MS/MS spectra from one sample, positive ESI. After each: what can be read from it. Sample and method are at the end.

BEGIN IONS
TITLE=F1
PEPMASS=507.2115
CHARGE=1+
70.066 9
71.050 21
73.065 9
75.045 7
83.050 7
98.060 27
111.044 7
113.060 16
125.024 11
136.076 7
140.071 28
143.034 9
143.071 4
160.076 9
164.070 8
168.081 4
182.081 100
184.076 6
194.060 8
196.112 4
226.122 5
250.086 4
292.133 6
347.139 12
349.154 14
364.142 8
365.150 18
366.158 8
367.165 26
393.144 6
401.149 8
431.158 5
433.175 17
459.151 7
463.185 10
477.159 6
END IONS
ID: Low-mass fragments fit 160.076 C10H10NO+, 143.034 C6H7O4+, 140.071 C7H10NO2+, 136.076 C8H10NO+, 125.024 C6H5O3+, 113.060 C6H9O2+, 111.044 C6H7O2+, 98.060 C5H8NO+, 83.050 C5H7O+, 75.045 C3H7O2+, 73.065 C4H9O+. tR 12.4 min.

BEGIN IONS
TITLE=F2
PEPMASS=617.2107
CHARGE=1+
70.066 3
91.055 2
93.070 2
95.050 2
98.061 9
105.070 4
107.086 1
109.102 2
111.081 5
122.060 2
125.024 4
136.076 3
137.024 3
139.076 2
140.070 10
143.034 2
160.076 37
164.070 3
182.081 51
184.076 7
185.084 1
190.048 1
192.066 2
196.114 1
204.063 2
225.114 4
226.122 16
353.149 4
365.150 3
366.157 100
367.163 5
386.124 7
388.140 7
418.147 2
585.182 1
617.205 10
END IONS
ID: Low-mass fragments fit 160.076 C10H10NO+, 140.070 C7H10NO2+, 111.081 C7H11O+, 98.061 C5H8NO+. tR 12.4 min.

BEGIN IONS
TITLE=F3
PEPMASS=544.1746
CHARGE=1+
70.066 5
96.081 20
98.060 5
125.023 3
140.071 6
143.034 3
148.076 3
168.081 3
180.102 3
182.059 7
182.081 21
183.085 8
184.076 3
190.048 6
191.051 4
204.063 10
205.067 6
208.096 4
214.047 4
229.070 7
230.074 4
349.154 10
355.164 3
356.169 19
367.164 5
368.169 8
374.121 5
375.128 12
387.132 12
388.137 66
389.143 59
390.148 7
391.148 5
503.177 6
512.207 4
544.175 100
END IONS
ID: Low-mass fragments fit 140.071 C7H10NO2+, 98.060 C5H8NO+, 96.081 C6H10N+. tR 12.4 min.

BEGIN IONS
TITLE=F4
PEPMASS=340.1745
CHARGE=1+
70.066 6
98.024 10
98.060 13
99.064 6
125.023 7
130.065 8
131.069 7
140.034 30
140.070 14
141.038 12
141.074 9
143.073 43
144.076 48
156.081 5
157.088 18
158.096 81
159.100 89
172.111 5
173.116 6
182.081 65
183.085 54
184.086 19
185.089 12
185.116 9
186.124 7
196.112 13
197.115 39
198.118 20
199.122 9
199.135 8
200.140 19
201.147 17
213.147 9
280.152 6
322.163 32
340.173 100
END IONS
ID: Low-mass fragments fit 158.096 C11H12N+, 156.081 C11H10N+, 140.070 C7H10NO2+, 140.034 C6H6NO3+, 130.065 C9H8N+, 125.023 C6H5O3+, 98.060 C5H8NO+, 98.024 C4H4NO2+. tR 12.4 min.

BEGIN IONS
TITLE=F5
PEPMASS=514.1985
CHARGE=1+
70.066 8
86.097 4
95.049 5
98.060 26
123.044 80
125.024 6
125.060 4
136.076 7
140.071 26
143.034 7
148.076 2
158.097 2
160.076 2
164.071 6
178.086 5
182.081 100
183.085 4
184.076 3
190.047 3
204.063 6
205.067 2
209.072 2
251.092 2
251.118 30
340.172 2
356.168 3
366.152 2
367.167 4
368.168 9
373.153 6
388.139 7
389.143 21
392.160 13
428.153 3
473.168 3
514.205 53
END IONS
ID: Low-mass fragments fit 143.034 C6H7O4+, 140.071 C7H10NO2+, 136.076 C8H10NO+, 125.024 C6H5O3+, 123.044 C7H7O2+, 98.060 C5H8NO+, 95.049 C6H7O+. tR 12.4 min.

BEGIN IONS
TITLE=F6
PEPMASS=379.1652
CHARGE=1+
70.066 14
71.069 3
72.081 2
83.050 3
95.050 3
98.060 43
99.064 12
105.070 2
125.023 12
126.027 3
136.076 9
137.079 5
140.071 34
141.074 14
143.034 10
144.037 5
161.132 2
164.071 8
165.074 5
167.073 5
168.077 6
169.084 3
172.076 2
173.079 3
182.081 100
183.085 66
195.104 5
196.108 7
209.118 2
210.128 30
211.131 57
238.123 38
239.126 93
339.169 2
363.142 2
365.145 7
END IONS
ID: Low-mass fragments fit 168.077 C7H10N3O2+, 143.034 C6H7O4+, 140.071 C7H10NO2+, 136.076 C8H10NO+, 125.023 C6H5O3+, 98.060 C5H8NO+. tR 12.5 min.

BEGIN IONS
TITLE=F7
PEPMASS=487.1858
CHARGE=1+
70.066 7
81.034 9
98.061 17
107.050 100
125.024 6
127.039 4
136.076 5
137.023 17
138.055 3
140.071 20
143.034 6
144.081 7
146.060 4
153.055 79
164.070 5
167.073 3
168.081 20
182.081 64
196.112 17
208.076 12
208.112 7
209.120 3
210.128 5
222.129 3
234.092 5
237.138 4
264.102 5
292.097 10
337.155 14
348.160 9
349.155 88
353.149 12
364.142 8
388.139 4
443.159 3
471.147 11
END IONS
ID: Low-mass fragments fit 153.055 C8H9O3+, 144.081 C10H10N+, 143.034 C6H7O4+, 140.071 C7H10NO2+, 137.023 C7H5O3+, 125.024 C6H5O3+, 107.050 C7H7O+, 98.061 C5H8NO+, 81.034 C5H5O+. Candidate ion formulas, none certain: C28H27N2O6+, score 0.14. tR 12.5 min.

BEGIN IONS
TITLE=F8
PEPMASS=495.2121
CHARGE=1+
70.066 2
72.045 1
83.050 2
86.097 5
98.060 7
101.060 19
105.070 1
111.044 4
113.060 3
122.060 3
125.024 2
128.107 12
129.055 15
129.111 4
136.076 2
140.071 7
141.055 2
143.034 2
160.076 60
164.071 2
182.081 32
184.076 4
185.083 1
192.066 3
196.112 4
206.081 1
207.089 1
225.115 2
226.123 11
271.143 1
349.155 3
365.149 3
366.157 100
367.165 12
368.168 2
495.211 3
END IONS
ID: Low-mass fragments fit 160.076 C10H10NO+, 140.071 C7H10NO2+, 129.055 C6H9O3+, 128.107 C7H14NO+, 101.060 C5H9O2+, 98.060 C5H8NO+. Candidate ion formulas, none certain: C27H31N2O7+, score 0.41. tR 12.5 min.

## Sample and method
Species named by the depositors: Streptomyces
Instrument: Q Exactive
Genotype: wild type
Extract: methanol
Title: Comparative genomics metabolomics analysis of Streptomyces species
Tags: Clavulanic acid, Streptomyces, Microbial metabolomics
